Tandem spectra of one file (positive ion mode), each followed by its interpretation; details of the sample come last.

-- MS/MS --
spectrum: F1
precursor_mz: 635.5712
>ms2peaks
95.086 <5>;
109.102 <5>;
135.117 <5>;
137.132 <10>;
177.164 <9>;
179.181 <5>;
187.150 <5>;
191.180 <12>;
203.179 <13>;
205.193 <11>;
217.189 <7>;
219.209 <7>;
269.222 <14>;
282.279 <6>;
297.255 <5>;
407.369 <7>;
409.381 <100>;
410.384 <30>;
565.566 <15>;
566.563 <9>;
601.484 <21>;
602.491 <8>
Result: Ion C44H75O2+, likely [M+H]+ of C44H74O2; structure open. This scan alone may not settle the call. Retention 1198 s.
Annotated peaks: 95.086: C7H11+; 109.102: C8H13+; 135.117: C10H15+; 137.132: C10H17+; 177.164: C13H21+; 179.181: C13H23+; 203.179: C15H23+; 205.193: C15H25+; 219.209: C16H27+; 297.255: C22H33+; 407.369: C30H47+; 409.381: C30H49+; 565.566: C41H73+

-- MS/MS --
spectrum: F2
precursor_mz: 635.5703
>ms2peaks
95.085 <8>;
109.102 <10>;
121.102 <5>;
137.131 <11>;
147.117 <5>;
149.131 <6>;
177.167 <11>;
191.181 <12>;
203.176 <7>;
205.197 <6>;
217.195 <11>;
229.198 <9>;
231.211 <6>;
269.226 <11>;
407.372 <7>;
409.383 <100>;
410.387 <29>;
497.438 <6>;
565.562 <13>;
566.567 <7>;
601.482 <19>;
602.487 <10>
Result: Tentative composition C44H75O2+. This scan alone may not settle the call. Retention 1199 s.
Annotated peaks: 95.085: C7H11+; 109.102: C8H13+; 137.131: C10H17+; 147.117: C11H15+; 217.195: C16H25+; 231.211: C17H27+; 269.226: C20H29+; 409.383: C30H49+; 497.438: C34H57O2+

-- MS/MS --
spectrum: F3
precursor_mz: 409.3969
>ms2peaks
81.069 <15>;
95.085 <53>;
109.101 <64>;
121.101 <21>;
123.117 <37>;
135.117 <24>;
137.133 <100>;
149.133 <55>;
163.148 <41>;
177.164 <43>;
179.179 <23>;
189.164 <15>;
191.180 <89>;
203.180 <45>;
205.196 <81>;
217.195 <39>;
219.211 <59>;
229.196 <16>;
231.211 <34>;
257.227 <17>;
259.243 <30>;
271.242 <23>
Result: By mass alone: 137.133 C10H17+. Retention 1199 s.

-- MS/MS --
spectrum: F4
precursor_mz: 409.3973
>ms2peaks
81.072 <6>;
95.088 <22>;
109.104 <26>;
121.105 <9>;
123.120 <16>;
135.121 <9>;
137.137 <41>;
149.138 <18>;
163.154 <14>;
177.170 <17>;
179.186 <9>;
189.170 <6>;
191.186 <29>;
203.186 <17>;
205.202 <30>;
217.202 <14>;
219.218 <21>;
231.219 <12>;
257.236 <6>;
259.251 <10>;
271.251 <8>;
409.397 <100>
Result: The ion at 205.202 would be the monomer if this is a proton-bound dimer. Retention 1201 s.

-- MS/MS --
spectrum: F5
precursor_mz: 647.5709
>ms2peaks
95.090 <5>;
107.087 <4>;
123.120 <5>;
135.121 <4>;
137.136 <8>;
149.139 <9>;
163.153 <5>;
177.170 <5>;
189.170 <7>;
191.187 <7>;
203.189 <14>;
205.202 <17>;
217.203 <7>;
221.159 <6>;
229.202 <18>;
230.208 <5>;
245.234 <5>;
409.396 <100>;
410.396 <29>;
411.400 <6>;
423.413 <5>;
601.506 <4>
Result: Not annotated. Retention 1201 s.

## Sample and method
Source: Euphorbia globosa
MS platform: Maxis II q-TOF
Preparation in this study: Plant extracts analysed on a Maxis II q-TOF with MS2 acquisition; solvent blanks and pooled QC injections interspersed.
Study: Various plant parts
Accession: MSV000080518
